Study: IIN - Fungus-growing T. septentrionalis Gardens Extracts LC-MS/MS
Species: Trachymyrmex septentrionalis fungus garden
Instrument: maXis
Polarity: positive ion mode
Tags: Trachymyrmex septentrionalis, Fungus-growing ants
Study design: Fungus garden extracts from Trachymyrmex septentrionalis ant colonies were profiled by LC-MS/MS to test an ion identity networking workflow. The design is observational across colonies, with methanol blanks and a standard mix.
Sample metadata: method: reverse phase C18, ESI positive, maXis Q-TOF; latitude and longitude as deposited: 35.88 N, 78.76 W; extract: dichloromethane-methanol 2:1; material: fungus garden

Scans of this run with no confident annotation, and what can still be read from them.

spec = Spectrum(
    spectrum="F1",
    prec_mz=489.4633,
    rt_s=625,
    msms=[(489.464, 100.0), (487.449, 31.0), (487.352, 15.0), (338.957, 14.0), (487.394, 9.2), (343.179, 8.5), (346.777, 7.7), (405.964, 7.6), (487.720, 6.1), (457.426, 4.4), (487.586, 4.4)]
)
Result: Best ion formula, uncertain: C31H62NaO2+. Another ion of the same compound would help confirm this.

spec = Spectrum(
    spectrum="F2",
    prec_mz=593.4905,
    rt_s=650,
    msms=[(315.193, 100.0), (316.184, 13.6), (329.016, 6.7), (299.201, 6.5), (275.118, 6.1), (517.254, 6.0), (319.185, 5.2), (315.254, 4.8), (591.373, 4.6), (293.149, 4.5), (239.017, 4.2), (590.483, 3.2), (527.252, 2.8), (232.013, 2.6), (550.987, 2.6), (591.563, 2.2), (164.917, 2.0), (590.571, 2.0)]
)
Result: Candidate ion formulas, none certain: C32H69N2O5S+, score 0.09.

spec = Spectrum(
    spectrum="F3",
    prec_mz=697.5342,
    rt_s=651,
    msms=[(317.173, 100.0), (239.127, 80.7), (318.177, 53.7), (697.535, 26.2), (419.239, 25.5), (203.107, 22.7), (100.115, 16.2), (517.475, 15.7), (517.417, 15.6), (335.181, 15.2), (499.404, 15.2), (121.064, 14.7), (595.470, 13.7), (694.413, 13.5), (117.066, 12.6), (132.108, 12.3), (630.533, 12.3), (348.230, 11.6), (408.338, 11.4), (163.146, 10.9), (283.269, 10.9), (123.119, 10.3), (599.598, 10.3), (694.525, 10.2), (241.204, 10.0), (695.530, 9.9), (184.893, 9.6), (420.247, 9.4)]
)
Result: Precursor loses C6H12O6 to 517.475. Candidate ion formulas, none certain: C39H73N2O8+, score 0.12.

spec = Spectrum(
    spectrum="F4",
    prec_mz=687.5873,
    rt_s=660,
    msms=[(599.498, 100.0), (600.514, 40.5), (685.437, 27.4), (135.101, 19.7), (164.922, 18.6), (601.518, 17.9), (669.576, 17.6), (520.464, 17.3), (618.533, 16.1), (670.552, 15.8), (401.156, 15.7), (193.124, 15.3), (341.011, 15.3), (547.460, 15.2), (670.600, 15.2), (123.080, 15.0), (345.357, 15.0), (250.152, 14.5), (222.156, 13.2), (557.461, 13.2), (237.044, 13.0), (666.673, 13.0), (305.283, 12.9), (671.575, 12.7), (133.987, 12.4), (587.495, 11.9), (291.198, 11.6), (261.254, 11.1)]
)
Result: Precursor loses H2O to 669.576. Low-mass fragments fit 135.101 C6H15O3+.

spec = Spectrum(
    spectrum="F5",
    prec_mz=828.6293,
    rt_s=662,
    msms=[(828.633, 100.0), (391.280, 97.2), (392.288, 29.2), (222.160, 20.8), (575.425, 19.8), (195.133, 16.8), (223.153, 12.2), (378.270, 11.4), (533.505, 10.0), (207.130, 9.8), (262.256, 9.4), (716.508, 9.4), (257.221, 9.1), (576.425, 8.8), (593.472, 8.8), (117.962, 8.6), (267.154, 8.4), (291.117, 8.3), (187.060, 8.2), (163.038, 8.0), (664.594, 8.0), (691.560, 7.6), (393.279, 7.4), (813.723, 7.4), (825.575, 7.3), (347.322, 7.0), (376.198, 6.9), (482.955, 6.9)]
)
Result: No annotation.

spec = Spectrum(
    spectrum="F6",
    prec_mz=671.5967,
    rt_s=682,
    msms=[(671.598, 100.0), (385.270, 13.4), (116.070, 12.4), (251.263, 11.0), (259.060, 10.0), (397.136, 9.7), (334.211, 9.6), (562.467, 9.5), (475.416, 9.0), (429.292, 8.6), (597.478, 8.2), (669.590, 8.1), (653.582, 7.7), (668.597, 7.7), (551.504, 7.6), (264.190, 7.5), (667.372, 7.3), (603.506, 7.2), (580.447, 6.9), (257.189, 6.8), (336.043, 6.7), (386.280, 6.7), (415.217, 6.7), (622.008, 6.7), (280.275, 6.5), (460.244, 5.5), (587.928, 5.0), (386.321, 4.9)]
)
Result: Low-mass fragments fit 116.070 C5H10NO2+.

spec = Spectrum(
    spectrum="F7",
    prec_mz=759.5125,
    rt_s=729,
    msms=[(195.003, 100.0, "C3H9NaO6P+"), (164.007, 23.9), (565.518, 20.7), (759.503, 15.4), (621.493, 14.9), (120.968, 9.0, "C2H2O4P+"), (176.998, 8.8), (566.524, 7.6), (138.151, 7.1), (692.608, 6.9), (274.113, 6.9), (109.100, 5.9), (757.124, 5.9), (110.106, 5.8), (719.449, 5.5), (587.513, 5.2, "C35H72O4P+"), (300.271, 4.8), (599.496, 4.8), (194.931, 4.7), (245.247, 4.6, "C15H33O2+"), (720.456, 4.6), (263.170, 4.5), (167.979, 4.4), (567.532, 4.3, "C36H71O4+"), (622.474, 4.3), (165.131, 4.1), (202.126, 4.0), (121.102, 3.9)]
)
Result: Best ion formula, uncertain: C39H77NaO10P+.

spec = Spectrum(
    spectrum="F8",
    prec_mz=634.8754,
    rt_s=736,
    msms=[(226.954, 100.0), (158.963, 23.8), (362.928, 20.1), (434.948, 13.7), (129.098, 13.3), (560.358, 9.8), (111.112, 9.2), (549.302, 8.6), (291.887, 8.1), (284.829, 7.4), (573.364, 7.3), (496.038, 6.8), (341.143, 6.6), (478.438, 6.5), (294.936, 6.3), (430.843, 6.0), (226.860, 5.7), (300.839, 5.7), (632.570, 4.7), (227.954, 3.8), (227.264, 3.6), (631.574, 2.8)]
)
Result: Likely inorganic or metal-containing ion. This scan alone may not settle the call. (p = 0.78)
